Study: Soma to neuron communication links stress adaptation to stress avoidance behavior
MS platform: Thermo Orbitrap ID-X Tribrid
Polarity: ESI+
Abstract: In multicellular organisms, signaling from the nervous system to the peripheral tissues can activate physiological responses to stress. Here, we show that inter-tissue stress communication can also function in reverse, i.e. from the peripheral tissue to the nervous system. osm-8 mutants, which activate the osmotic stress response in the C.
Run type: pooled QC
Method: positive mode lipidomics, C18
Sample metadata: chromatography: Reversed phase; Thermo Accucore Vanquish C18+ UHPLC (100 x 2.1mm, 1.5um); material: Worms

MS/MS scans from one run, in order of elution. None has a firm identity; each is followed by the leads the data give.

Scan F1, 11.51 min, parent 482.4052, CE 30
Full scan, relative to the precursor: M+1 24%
[(76.6066, 296), (77.2357, 429), (89.0597, 890), (122.2725, 340), (133.0860, 999), (141.3089, 316), (222.6585, 340), (283.1738, 452) [C12H27O7+]]
Result: Ion C25H56NO7+, likely [M+NH4]+ of C25H52O7; structure open. Class: Organooxygen compounds. Confidence 0.98.
Candidates for C25H52O7 [M+NH4]+, with the chance of each: 30% CCCCCCCCCCCCCOCCOCCOCCOCCOCCOCCO | 4% CCCCCCCCCCCC(C)OCCOCCOCCOCCOCCOCCO (in silico) | 3% CC(C)CCCCCCCCCCOCCOCCOCCOCCOCCOCCO | 63% something else

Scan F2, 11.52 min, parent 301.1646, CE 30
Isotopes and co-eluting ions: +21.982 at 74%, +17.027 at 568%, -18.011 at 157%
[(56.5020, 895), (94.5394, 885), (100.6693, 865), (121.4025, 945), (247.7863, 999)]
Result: Ion formula probably C15H25O6+. Another ion of the same compound would help confirm this. Some main peaks are unassigned, so the spectrum may be mixed.

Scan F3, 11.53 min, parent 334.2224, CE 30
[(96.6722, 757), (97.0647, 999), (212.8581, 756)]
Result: The ion is C16H32NO6+. A better scan would help confirm this. Some main peaks are unassigned, so the spectrum may be mixed. The spectrum may be mixed.

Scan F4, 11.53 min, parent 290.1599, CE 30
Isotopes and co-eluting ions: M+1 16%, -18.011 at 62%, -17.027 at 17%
[(51.1377, 356), (85.8517, 338), (86.6312, 333), (106.6513, 359), (167.1066, 425) [C10H15O2+], (169.0855, 999) [C9H13O3+]]
Result: Ion C13H24NO6+, likely [M+NH4]+ of C13H20O6; structure open. A better scan would help confirm this. Confidence 0.79.

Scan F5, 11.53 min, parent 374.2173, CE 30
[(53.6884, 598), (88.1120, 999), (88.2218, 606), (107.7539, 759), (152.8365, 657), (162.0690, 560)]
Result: Ion formula probably C18H32NO7+. A better scan would help confirm this. Some main peaks are unassigned, so the spectrum may be mixed. The spectrum may be mixed.

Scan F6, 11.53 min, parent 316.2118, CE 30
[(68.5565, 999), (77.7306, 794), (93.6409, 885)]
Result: Ion formula probably C16H30NO5+. A better scan would help confirm this. Some main peaks are unassigned, so the spectrum may be mixed. The spectrum may be mixed.

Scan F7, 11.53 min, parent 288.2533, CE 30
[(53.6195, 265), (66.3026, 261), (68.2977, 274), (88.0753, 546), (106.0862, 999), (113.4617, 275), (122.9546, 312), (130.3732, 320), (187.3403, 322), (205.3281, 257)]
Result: The ion is C16H34NO3+. Some main peaks are unassigned, so the spectrum may be mixed. The spectrum may be mixed.

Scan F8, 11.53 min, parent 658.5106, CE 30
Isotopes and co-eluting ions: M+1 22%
[(79.4734, 308), (89.0597, 999) [C4H9O2+], (119.4993, 302), (133.0850, 615) [C6H13O3+], (140.4875, 368)]
Result: Ion formula probably C33H72NO11+. Confidence 0.61.
Candidates for C33H68O11 [M+NH4]+, with the chance of each: 10% C13-Alcohol-10-ethoxylate, CCCCCCCCCCCCCOCCOCCOCCOCCOCCOCCOCCOCCOCCOCCO | 90% something else

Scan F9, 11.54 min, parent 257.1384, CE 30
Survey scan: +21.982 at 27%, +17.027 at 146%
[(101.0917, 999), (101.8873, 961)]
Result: Ion formula probably C13H21O5+. Another ion of the same compound would help confirm this.

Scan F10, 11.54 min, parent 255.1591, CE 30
[(80.0106, 780), (111.0437, 999) [C6H7O2+], (121.1012, 807) [C9H13+], (200.7686, 824)]
Result: Ion formula probably C14H23O4+. A better scan would help confirm this. Confidence 0.71. The spectrum may be mixed.

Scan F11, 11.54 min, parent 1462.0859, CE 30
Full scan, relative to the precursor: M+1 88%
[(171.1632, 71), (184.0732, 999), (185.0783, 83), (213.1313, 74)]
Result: Tentatively the lipid PC 31:0 (C39H78NO8P, [2M+Na]+). Another ion of the same compound would help confirm this. Confidence 0.64.

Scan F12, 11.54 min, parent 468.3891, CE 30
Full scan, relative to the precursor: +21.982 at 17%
[(51.8985, 727), (69.0375, 628), (89.0598, 883), (92.0348, 761), (133.0856, 779), (283.1750, 999) [C12H27O7+]]
Result: Ion formula probably C24H54NO7+. Confidence 0.60.

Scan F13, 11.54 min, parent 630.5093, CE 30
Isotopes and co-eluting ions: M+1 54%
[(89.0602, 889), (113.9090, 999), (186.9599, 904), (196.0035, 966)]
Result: Ion formula probably C39H68NO5+. A better scan would help confirm this. Some main peaks are unassigned, so the spectrum may be mixed.

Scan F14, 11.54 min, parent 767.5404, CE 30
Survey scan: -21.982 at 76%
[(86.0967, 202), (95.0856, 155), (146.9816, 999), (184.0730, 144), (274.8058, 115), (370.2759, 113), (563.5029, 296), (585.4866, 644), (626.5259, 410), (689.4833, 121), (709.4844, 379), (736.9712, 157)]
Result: The ion is C43H77NO8P+. What was isolated is the M+1 isotope of that ion.

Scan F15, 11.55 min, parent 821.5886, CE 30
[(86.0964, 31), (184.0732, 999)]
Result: Ion formula probably C47H83NO8P+.

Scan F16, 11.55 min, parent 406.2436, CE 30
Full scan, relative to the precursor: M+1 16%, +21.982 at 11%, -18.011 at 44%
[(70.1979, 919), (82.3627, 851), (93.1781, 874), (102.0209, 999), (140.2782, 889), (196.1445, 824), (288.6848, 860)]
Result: Ion formula probably C19H36NO8+. A better scan would help confirm this. Some main peaks are unassigned, so the spectrum may be mixed.

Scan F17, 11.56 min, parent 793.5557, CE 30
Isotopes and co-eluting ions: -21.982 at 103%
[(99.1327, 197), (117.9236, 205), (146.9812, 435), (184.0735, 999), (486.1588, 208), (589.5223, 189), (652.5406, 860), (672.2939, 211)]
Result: The ion is C45H79NO8P+. Class: Glycerophospholipids. What was isolated is the M+1 isotope of that ion. Confidence 0.94.

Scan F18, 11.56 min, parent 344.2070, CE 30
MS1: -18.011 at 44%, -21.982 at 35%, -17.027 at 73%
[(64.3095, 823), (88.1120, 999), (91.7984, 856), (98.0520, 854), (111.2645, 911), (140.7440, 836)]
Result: Ion formula probably C17H30NO6+. A better scan would help confirm this. Some main peaks are unassigned, so the spectrum may be mixed.

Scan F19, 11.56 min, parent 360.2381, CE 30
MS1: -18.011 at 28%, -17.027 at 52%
[(135.8090, 999), (153.0383, 930) [C4H9O6+], (279.1940, 983) [C17H27O3+ (loss of CH7NO3)]]
Result: Ion formula probably C18H34NO6+. Another ion of the same compound would help confirm this. Confidence 0.87.
